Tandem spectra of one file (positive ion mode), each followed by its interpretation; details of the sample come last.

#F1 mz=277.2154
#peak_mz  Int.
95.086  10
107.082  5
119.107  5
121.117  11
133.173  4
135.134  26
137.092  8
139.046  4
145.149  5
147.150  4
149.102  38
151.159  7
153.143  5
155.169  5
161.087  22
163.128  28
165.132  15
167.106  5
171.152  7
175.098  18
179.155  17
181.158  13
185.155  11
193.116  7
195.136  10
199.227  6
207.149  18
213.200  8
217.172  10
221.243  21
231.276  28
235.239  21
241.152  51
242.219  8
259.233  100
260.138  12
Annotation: Tentative composition C18H29O2+. This scan alone may not settle the call. Much of the strong signal is not assigned to this ion. Retention 11.9 min.

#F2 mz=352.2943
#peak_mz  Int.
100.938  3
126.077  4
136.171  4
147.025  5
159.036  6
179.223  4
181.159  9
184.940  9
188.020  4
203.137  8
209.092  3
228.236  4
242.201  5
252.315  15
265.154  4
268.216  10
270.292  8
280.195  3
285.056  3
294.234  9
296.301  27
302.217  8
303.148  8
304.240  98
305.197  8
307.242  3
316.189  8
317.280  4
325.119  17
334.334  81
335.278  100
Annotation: Tentative composition C20H38N3O2+. This scan alone may not settle the call. Retention 11.4 min.

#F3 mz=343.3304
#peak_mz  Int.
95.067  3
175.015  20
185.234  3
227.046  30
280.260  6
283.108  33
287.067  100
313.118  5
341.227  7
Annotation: Tentative composition C20H43N2O2+. This scan alone may not settle the call. Retention 11.8 min.

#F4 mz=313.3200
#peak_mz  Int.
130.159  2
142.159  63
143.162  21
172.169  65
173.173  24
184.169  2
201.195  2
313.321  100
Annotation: Ion C19H41N2O+, likely [M+H]+ of C19H40N2O; structure open. Class: Carboxylic acids and derivatives. This scan alone may not settle the call. Retention 11.7 min.
Assigned peaks: 313.321: C19H41N2O+ (precursor); 172.169: C10H22NO+; 142.159: C9H20N+

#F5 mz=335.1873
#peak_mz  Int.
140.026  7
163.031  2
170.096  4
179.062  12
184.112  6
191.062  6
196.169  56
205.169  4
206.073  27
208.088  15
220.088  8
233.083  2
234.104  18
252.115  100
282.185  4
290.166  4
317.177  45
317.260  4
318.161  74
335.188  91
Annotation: Ion C19H28ClN2O+, likely [M+H]+ of C19H27ClN2O; structure open. Retention 11.1 min.
Assigned peaks: 335.188: C19H28ClN2O+ (precursor); 318.161: C19H25ClNO+; 317.177: C19H26ClN2+; 290.166: C18H25ClN+; 252.115: C14H19ClNO+; 234.104: C14H17ClN+; 220.088: C13H15ClN+; 208.088: C12H15ClN+; 206.073: C12H13ClN+; 196.169: C12H22NO+; 191.062: C12H12Cl+; 184.112: C13H14N+; 179.062: C11H12Cl+; 170.096: C12H12N+; 140.026: C7H7ClN+

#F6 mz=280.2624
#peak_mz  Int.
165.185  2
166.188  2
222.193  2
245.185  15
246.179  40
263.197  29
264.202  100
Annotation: Composition C18H34NO+; not identified further. This scan alone may not settle the call. Much of the strong signal is not assigned to this ion. Retention 11.4 min.

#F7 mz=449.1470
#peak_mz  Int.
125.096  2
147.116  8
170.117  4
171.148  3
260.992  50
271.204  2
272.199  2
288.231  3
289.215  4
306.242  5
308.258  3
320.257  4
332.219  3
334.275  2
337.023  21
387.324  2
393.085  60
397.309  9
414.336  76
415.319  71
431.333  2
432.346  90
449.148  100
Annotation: Precursor loses C4H8 to 393.085. Fragments with one fitting formula: 147.116 C11H15+. No confident formula. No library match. Retention 11.2 min.

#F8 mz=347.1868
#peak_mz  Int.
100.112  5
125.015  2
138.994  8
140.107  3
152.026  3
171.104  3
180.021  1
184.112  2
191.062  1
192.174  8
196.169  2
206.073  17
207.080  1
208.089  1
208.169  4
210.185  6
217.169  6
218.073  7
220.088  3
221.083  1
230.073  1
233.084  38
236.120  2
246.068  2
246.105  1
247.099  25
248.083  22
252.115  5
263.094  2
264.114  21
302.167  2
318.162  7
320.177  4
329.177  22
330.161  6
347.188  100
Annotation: Ion C20H28ClN2O+, likely [M+H]+ of C20H27ClN2O; structure open. Retention 11.7 min.
Assigned peaks: 347.188: C20H28ClN2O+ (precursor); 330.161: C20H25ClNO+; 329.177: C20H26ClN2+; 320.177: C19H27ClNO+; 318.162: C19H25ClNO+; 302.167: C19H25ClN+; 264.114: C15H19ClNO+; 263.094: C14H16ClN2O+; 252.115: C14H19ClNO+; 248.083: C14H15ClNO+; 247.099: C14H16ClN2+; 246.068: C14H13ClNO+; 236.120: C14H19ClN+; 233.084: C13H14ClN2+; 220.088: C13H15ClN+; 218.073: C13H13ClN+; 217.169: C14H21N2+; 210.185: C13H24NO+; 208.169: C13H22NO+; 206.073: C12H13ClN+; 196.169: C12H22NO+; 192.174: C13H22N+; 184.112: C13H14N+; 152.026: C8H7ClN+; 140.107: C8H14NO+; 138.994: C7H4ClO+; 125.015: C7H6Cl+; 100.112: C6H14N+

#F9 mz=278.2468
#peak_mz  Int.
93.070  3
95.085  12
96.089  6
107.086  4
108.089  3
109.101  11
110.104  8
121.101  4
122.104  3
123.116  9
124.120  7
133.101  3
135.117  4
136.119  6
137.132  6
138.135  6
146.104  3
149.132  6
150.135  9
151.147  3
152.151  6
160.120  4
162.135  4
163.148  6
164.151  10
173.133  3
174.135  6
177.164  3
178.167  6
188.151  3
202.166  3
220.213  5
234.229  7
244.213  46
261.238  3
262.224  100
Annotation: Composition C18H32NO+; not identified further. This scan alone may not settle the call. Much of the strong signal is not assigned to this ion. Retention 11.3 min.

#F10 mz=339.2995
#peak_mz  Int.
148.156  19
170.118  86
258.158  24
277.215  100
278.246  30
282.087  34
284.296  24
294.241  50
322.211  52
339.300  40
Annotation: Tentative composition C20H39N2O2+. This scan alone may not settle the call. Retention 11.1 min.

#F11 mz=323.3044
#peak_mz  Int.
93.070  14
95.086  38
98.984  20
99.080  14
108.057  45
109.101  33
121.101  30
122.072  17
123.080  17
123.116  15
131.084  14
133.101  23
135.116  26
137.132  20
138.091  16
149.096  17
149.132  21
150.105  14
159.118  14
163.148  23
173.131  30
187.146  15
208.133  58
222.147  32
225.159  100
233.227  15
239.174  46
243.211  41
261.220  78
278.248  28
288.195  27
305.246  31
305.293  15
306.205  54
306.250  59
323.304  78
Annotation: Tentative composition C20H39N2O+. This scan alone may not settle the call. Retention 11.8 min.

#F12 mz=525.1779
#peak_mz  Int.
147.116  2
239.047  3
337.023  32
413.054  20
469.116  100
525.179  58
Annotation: Tentative composition C25H35O8P2+. Retention 11.6 min.
Structure candidates for C25H34O8P2 [M+H]+, most likely first: CC(C)(C)c1ccc(OP2(=O)OCC3(COP(=O)(Oc4ccccc4)OC3)CO2)c(C(C)(C)C)c1 (in silico) (0.13); other (0.87)
Assigned peaks: 525.179: C25H35O8P2+ (precursor); 469.116: C21H27O8P2+; 413.054: C17H19O8P2+; 337.023: C11H15O8P2+

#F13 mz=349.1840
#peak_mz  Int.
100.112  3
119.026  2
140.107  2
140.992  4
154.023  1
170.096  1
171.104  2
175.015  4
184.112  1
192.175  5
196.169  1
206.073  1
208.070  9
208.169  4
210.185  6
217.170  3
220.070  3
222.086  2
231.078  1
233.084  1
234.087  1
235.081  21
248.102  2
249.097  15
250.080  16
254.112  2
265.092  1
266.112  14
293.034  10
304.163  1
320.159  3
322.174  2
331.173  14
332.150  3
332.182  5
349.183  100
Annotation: Precursor loses HCN to 322.174. Fragments with one fitting formula: 140.107 C8H14NO+, 100.112 C6H14N+. No confident formula. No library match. Retention 11.9 min.

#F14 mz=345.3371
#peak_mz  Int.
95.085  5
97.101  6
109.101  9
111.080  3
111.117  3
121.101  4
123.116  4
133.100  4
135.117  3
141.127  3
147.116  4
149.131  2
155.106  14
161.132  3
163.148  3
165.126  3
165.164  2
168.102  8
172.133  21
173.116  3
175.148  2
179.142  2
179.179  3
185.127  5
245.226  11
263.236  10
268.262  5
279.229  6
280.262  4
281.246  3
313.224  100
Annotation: Fragments with one fitting formula: 109.101 C8H13+, 97.101 C7H13+, 95.085 C7H11+. No confident formula. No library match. Retention 12.0 min.

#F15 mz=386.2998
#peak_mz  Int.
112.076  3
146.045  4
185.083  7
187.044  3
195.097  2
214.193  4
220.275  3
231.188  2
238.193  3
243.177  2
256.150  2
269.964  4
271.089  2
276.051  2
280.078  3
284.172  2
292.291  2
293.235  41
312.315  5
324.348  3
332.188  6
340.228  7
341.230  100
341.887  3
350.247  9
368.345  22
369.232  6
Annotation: Ranked ion formulas (unconfirmed): C20H40N3O4+ (50% of fragment height). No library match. Retention 11.2 min.

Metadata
Sample origin: Mus musculus
MS platform: LTQ Orbitrap Velos
Strain: C57BL/6J
Material: brain cortex
Treatment: wild-type West Nile virus
Method: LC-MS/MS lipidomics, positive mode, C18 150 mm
Time: 6 days
Extract: MPLEx chloroform/methanol, lipid phase
Dataset: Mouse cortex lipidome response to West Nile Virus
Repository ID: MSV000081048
